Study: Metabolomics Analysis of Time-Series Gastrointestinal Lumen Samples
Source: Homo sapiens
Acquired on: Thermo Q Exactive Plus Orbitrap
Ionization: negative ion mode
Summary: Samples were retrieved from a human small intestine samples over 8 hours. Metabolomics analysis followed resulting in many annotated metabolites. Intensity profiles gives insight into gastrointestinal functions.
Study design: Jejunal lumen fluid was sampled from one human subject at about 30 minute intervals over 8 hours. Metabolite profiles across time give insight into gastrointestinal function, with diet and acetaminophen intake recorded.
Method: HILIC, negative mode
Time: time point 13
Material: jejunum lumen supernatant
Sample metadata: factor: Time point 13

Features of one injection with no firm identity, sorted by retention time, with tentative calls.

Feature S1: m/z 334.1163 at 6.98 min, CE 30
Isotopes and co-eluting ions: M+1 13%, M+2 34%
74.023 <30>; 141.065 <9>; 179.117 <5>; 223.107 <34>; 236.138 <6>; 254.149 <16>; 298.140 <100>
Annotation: C13H21ClN3O5-; most likely C13H21N3O5 as [M+Cl]-. No structure assigned. Confidence 0.79.
Peak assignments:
  298.140: C13H20N3O5- loss of HCl
  254.149: C12H20N3O3- loss of CHClO2
  236.138: C12H18N3O2- loss of CH3ClO3
  179.117: C10H15N2O-
  141.065: C6H9N2O2-
  74.023: C2H4NO2-
Ranked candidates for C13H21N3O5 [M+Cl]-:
  CC(C)CC(NC(=O)C1CCC(=O)N1)C(=O)NCC(=O)O (in silico) 14%
  CCC(C)C(NC(=O)C1CCC(=O)N1)C(=O)NCC(=O)O (in silico) 5%
  something else 81%

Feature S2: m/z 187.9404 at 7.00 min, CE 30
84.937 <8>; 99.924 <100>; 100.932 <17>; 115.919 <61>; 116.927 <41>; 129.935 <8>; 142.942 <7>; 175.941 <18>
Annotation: Likely inorganic or metal-containing ion. Confidence 0.80.

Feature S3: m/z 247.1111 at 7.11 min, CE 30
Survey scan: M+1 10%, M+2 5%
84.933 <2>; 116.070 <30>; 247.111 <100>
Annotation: C10H19N2O3S-; most likely C10H20N2O3S as [M-H]-. No structure assigned. A better scan would help confirm this. Confidence 0.82.
Peak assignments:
  247.111: C10H19N2O3S- precursor
  116.070: C5H10NO2-
Ranked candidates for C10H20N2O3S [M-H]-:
  CSCCCNC(=O)NC(C(=O)O)C(C)C 10%
  met-val, CSCCC(N)C(=O)NC(C(=O)O)C(C)C 4%
  something else 86%

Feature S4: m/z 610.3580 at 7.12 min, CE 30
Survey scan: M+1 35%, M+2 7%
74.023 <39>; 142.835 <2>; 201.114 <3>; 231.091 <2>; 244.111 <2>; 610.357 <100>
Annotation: Ion formula probably C32H52NO10-. Confidence 0.59.
Peak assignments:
  610.357: C32H52NO10- precursor
  244.111: C18H14N-
  74.023: C2H4NO2-
Ranked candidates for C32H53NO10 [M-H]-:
  CC(CCC(=O)NCC(=O)O)C1CCC2C3CCC4CC(OC5OC(CO)C(O)C(O)C5O)CCC4(C)C3CC(O)C12C 39%
  something else 61%

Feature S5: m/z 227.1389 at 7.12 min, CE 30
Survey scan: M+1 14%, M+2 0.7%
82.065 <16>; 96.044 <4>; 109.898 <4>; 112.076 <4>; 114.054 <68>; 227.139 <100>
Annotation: Likely Leucylproline, CC(C)CC(N)C(=O)N1CCCC1C(=O)O or a close isomer (C11H20N2O3, [M-H]-). Class: Carboxylic acids and derivatives. Confidence 0.74.
Peak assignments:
  227.139: C11H19N2O3- precursor
  114.054: C5H8NO2-
  112.076: C6H10NO-
  96.044: C5H6NO-
  82.065: C5H8N-
Ranked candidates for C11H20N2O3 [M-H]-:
  Leucylproline, CC(C)CC(N)C(=O)N1CCCC1C(=O)O 74%
  H-Ile-Pro-OH, CCC(C)C(N)C(=O)N1CCCC1C(=O)O 8%
  something else 18%

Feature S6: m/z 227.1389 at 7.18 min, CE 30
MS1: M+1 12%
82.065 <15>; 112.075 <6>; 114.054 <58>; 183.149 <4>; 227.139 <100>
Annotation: Likely Leucylproline, CC(C)CC(N)C(=O)N1CCCC1C(=O)O or a close isomer (C11H20N2O3, [M-H]-). Class: Carboxylic acids and derivatives. Confidence 0.75.
Peak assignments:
  227.139: C11H19N2O3- precursor
  183.149: C10H19N2O- loss of CO2
  114.054: C5H8NO2-
  112.075: C6H10NO-
  82.065: C5H8N-
Ranked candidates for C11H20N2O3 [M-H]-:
  Leucylproline, CC(C)CC(N)C(=O)N1CCCC1C(=O)O 75%
  H-Ile-Pro-OH, CCC(C)C(N)C(=O)N1CCCC1C(=O)O 8%
  something else 17%

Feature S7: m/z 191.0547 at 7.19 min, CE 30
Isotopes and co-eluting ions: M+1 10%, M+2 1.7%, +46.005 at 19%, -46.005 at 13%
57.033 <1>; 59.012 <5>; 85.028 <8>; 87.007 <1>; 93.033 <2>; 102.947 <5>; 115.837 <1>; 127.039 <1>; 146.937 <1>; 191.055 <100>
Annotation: Ion formula probably C7H11O6-. Class: Organooxygen compounds. Confidence 0.90.
Peak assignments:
  191.055: C7H11O6- precursor
  127.039: C6H7O3- loss of CH2O2 + H2O
  93.033: C6H5O- loss of CH6O5
  87.007: C3H3O3-
  85.028: C4H5O2-
  59.012: C2H3O2-
  57.033: C3H5O-

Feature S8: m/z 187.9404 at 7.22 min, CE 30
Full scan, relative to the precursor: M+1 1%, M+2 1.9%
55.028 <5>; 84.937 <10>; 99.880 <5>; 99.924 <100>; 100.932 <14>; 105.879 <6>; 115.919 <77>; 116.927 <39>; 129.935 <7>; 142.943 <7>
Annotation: Likely inorganic or metal-containing ion. Confidence 0.80.

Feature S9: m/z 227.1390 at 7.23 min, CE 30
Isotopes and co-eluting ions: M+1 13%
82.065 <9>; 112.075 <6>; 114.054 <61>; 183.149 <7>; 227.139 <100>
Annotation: Likely Leucylproline, CC(C)CC(N)C(=O)N1CCCC1C(=O)O or a close isomer (C11H20N2O3, [M-H]-). Class: Carboxylic acids and derivatives. Confidence 0.75.
Peak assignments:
  227.139: C11H19N2O3- precursor
  183.149: C10H19N2O- loss of CO2
  114.054: C5H8NO2-
  112.075: C6H10NO-
  82.065: C5H8N-
Ranked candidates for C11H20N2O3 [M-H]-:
  Leucylproline, CC(C)CC(N)C(=O)N1CCCC1C(=O)O 75%
  H-Ile-Pro-OH, CCC(C)C(N)C(=O)N1CCCC1C(=O)O 8%
  something else 17%

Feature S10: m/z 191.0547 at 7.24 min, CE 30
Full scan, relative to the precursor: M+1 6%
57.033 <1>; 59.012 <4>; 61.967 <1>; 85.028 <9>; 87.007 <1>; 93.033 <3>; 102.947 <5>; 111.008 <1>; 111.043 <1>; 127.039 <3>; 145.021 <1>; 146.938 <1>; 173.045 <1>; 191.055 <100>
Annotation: [M-H]- of C7H12O6, probably Quinic acid, O=C(O)C1(O)CC(O)C(O)C(O)C1. Class: Organooxygen compounds. Confidence 0.87.
Peak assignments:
  191.055: C7H11O6- precursor
  173.045: C7H9O5- loss of H2O
  127.039: C6H7O3- loss of CH2O2 + H2O
  111.043: C6H7O2- loss of CH4O4
  111.008: C5H3O3- loss of C2H8O3
  93.033: C6H5O- loss of CH6O5
  87.007: C3H3O3-
  85.028: C4H5O2-
  59.012: C2H3O2- acetate or sugar cross-ring ion
  57.033: C3H5O-
Ranked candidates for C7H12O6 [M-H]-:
  Quinic acid, O=C(O)C1(O)CC(O)C(O)C(O)C1 87%
  something else 13%

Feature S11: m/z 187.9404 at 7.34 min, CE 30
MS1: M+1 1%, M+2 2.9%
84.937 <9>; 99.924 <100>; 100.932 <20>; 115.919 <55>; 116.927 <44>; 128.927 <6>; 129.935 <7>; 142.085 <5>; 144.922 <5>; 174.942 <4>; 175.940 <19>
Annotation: Likely inorganic or metal-containing ion. Confidence 0.80.

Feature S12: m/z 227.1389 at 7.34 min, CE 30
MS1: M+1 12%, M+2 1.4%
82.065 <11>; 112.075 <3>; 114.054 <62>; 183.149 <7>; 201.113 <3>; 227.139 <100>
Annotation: Likely Leucylproline, CC(C)CC(N)C(=O)N1CCCC1C(=O)O or a close isomer (C11H20N2O3, [M-H]-). Class: Carboxylic acids and derivatives. Confidence 0.75.
Peak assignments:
  227.139: C11H19N2O3- precursor
  183.149: C10H19N2O- loss of CO2
  114.054: C5H8NO2-
  112.075: C6H10NO-
  82.065: C5H8N-
Ranked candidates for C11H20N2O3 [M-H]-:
  Leucylproline, CC(C)CC(N)C(=O)N1CCCC1C(=O)O 75%
  H-Ile-Pro-OH, CCC(C)C(N)C(=O)N1CCCC1C(=O)O 8%
  something else 17%

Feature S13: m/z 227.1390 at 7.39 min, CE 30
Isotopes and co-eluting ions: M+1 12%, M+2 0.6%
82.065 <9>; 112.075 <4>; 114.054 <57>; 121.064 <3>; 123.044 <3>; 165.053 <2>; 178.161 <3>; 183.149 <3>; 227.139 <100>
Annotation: Likely Leucylproline, CC(C)CC(N)C(=O)N1CCCC1C(=O)O or a close isomer (C11H20N2O3, [M-H]-). Class: Carboxylic acids and derivatives. Confidence 0.74.
Peak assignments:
  227.139: C11H19N2O3- precursor
  183.149: C10H19N2O- loss of CO2
  123.044: C7H7O2-
  121.064: C8H9O-
  114.054: C5H8NO2-
  112.075: C6H10NO-
  82.065: C5H8N-
Ranked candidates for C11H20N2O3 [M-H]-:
  Leucylproline, CC(C)CC(N)C(=O)N1CCCC1C(=O)O 74%
  H-Ile-Pro-OH, CCC(C)C(N)C(=O)N1CCCC1C(=O)O 8%
  something else 18%

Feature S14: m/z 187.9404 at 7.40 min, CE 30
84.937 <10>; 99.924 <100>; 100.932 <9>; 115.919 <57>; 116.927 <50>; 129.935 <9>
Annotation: Likely inorganic or metal-containing ion. Confidence 0.80.

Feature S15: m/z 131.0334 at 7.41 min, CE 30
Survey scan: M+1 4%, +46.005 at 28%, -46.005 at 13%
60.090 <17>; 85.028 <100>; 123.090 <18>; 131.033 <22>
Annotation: Ion formula probably C5H7O4-. Confidence 0.50.
Peak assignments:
  131.033: C5H7O4- precursor
  85.028: C4H5O2- loss of CH2O2
